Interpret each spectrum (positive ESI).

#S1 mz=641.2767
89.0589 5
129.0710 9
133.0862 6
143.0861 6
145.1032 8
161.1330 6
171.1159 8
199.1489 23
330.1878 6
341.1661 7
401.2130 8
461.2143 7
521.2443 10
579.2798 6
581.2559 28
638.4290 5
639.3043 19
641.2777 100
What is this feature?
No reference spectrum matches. Formula: undetermined. Mass differences fit C2H4O2 to 581.2559, C6H12O6 to 461.2143. Low-mass fragments fit 171.1159 C13H15+, 161.1330 C12H17+, 143.0861 C11H11+, 89.0589 C4H9O2+. Commonly read as 89.0589 (polyethylene glycol unit), though other structures fit. Retention 315 s.

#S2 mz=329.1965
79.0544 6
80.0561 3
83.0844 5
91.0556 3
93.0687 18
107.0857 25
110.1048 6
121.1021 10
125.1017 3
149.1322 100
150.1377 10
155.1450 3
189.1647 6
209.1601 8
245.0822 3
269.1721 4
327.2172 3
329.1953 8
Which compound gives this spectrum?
Likely formula C17H28O6 ([M+H]+, ion C17H29O6+). A better scan would help confirm this. Retention 313 s.
Assigned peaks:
  329.1953: C17H29O6+ (precursor)
  149.1322: C11H17+
  107.0857: C8H11+
  93.0687: C7H9+
  83.0844: C6H11+
  79.0544: C6H7+

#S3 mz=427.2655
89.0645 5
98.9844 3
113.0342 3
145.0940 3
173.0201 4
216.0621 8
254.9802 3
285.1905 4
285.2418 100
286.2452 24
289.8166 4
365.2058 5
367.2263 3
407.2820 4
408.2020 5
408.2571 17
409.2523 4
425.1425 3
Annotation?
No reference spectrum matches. Formula: undetermined. Retention 315 s.

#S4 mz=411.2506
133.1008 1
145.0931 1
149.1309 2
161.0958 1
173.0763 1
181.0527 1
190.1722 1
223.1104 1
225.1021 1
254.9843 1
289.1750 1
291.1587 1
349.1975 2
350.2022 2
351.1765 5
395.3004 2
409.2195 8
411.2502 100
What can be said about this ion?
Tentative composition C24H36NaO4+. A better scan would help confirm this. Retention 308 s.

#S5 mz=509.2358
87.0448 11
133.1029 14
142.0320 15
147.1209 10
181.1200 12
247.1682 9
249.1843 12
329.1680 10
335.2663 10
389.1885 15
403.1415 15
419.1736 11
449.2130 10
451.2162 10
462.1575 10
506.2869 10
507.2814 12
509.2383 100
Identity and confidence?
Tentative composition C24H38NaO10+. A better scan would help confirm this. Retention 319 s.

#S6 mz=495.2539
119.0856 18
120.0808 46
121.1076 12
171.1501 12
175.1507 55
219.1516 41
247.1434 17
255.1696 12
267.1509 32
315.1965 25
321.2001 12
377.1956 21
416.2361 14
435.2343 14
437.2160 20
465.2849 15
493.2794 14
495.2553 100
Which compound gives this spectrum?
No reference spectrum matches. Formula: undetermined. Mass differences fit C2H4O2 to 435.2343, C12H20O10 to 171.1501. Low-mass fragments fit 120.0808 C8H10N+, 119.0856 C9H11+. Commonly read as 120.0808 (phenylalanine immonium), though other structures fit. Retention 323 s.

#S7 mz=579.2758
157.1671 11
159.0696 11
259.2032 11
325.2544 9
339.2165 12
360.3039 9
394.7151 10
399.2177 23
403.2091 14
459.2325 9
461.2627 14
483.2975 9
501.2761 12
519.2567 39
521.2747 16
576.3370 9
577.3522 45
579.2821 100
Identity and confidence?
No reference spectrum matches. Formula: undetermined. Retention 321 s.

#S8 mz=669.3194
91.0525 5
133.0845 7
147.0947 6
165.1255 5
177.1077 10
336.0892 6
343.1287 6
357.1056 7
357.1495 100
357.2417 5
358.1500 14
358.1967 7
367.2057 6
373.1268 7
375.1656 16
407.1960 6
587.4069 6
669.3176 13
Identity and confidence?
Tentative composition C35H50NaO11+. Another ion of the same compound would help confirm this. Retention 313 s.
Assigned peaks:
  669.3176: C35H50NaO11+ (precursor)
  375.1656: C17H27O9+
  367.2057: C27H27O+
  357.2417: C23H33O3+
  343.1287: C21H20NaO3+
  165.1255: C9H18NaO+

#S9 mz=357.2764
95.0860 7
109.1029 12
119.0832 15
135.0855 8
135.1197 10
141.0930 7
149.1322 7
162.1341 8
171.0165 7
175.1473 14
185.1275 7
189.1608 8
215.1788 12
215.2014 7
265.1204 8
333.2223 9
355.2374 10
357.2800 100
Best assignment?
Composition C24H37O2+; not identified further. A better scan would help confirm this. Retention 321 s.

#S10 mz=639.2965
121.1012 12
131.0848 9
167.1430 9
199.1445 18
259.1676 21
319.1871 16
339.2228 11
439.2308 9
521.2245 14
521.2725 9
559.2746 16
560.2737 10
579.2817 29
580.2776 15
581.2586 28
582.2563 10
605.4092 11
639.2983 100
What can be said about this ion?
Tentative composition C30H48NaO13+. A better scan would help confirm this. Retention 317 s.
Assigned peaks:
  639.2983: C30H48NaO13+ (precursor)
  579.2817: C30H43O11+
  521.2245: C23H37O13+
  319.1871: C17H28NaO4+
  167.1430: C11H19O+
  131.0848: C10H11+
  121.1012: C9H13+

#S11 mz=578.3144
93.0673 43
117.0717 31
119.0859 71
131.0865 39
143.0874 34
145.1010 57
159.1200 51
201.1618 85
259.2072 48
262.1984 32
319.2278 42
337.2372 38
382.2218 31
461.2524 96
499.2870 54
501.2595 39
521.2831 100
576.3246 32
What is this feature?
Tentative composition C27H48NO12+. A better scan would help confirm this. Retention 328 s.

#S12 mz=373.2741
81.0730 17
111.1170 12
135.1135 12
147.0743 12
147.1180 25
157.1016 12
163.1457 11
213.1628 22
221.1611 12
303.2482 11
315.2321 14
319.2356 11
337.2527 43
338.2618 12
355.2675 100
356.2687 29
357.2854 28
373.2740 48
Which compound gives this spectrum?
Composition C24H37O3+; not identified further. Retention 322 s.

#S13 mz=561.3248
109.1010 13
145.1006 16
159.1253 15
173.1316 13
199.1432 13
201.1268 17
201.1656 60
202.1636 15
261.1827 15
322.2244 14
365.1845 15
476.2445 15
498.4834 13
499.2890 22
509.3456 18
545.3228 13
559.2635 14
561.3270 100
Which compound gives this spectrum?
Tentative composition C26H50NaO11+. A better scan would help confirm this. Retention 329 s.

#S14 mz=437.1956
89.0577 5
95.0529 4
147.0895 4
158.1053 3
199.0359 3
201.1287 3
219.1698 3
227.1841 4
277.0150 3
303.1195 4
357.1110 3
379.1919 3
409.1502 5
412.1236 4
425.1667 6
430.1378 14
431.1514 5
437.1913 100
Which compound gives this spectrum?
Tentative composition C24H30NaO6+. A better scan would help confirm this. Retention 310 s.

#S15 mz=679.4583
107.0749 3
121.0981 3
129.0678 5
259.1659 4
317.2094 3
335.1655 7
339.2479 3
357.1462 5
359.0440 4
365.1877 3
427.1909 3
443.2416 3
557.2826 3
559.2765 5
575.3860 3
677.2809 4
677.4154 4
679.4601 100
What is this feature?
Tentative composition C33H68NaO12+. Another ion of the same compound would help confirm this. Retention 315 s.

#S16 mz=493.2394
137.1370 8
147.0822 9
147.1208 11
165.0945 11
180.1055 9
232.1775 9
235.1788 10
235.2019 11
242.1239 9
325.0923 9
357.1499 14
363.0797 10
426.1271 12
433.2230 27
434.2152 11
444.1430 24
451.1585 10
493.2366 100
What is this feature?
Tentative composition C24H38NaO9+. A better scan would help confirm this. Retention 311 s.

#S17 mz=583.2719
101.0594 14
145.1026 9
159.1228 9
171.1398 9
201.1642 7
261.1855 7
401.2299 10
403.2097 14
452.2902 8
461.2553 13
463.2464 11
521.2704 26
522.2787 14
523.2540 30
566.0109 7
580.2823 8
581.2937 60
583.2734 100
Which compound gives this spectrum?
Tentative composition C27H44NaO12+. A better scan would help confirm this. Retention 327 s.
Assigned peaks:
  583.2734: C27H44NaO12+ (precursor)
  523.2540: C27H39O10+
  522.2787: C26H43NaO9+•
  521.2704: C26H42NaO9+
  403.2097: C21H32NaO6+
  261.1855: C17H25O2+
  201.1642: C15H21+
  101.0594: C5H9O2+

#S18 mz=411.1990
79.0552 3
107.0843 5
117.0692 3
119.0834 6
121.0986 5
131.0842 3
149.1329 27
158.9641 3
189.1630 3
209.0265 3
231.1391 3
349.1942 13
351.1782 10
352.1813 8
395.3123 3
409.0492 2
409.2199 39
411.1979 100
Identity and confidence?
Likely formula C19H32O8 ([M+Na]+, ion C19H32NaO8+). Retention 311 s.

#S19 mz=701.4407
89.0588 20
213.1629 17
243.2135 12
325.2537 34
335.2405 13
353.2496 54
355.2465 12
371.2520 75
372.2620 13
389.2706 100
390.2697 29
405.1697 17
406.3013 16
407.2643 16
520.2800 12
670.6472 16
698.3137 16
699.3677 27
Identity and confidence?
Tentative composition C44H61O7+. Retention 309 s.

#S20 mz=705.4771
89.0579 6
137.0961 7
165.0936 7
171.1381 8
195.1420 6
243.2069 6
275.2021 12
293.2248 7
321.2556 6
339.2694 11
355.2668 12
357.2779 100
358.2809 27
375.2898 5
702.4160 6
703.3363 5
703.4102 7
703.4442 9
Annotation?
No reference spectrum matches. Formula: undetermined. Low-mass fragments fit 171.1381 C10H19O2+, 137.0961 C9H13O+. Retention 322 s.

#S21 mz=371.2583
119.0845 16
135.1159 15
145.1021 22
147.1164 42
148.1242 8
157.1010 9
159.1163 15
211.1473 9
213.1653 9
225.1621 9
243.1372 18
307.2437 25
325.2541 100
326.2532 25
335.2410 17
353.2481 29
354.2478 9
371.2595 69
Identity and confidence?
Composition C24H35O3+; not identified further. Retention 305 s.

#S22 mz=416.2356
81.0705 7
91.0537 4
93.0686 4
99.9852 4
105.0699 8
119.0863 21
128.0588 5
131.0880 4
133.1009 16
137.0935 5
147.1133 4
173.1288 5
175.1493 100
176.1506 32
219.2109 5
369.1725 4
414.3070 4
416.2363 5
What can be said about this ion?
Likely formula C23H33N3O2S ([M+H]+, ion C23H34N3O2S+). Retention 326 s.

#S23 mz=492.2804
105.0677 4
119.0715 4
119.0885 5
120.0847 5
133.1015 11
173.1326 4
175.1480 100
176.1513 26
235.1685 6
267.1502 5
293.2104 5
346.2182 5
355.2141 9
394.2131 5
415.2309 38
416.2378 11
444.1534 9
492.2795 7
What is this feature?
Likely formula C23H38O10 ([M+NH4]+, ion C23H42NO10+). Class: Carboxylic acids and derivatives. Retention 325 s.
Candidates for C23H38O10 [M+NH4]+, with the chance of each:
  (4,6,7,9-tetraacetyloxy-5-propyldecan-2-yl) acetate, CCCC(C(CC(C)OC(C)=O)OC(C)=O)C(OC(C)=O)C(CC(C)OC(C)=O)OC(C)=O: 9%
  CCCC(CC(CC(CC(CC(C)OC(C)=O)OC(C)=O)OC(C)=O)OC(C)=O)OC(C)=O (in silico): 5%
  none of these: 86%
Assigned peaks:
  492.2795: C23H42NO10+ (precursor)
  416.2378: C21H36O8+•
  415.2309: C21H35O8+
  293.2104: C18H29O3+
  235.1685: C15H23O2+
  175.1480: C13H19+
  173.1326: C13H17+

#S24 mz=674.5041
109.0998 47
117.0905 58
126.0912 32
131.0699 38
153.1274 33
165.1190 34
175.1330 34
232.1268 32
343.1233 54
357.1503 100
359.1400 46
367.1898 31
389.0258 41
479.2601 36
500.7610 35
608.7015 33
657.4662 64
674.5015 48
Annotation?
Composition C33H72NO12+; not identified further. A better scan would help confirm this. Retention 316 s.

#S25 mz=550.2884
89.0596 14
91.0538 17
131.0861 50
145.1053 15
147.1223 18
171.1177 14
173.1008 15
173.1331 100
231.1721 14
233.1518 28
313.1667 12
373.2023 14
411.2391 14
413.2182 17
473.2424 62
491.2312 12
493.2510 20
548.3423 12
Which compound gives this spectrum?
Tentative composition C25H44NO12+. A better scan would help confirm this. Retention 305 s.
Assigned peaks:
  493.2510: C22H39NO11+•
  411.2391: C22H35O7+
  373.2023: C22H29O5+
  233.1518: C15H21O2+
  173.1331: C13H17+
  131.0861: C10H11+
  91.0538: C7H7+
  89.0596: C4H9O2+

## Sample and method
Organism: Homo sapiens
Instrument: maXis
Study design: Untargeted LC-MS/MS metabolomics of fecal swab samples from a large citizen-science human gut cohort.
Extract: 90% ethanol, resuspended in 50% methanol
Clinical group: unhealthy (not otherwise specified)
Material: feces
Study: AmericanGut3K dataset
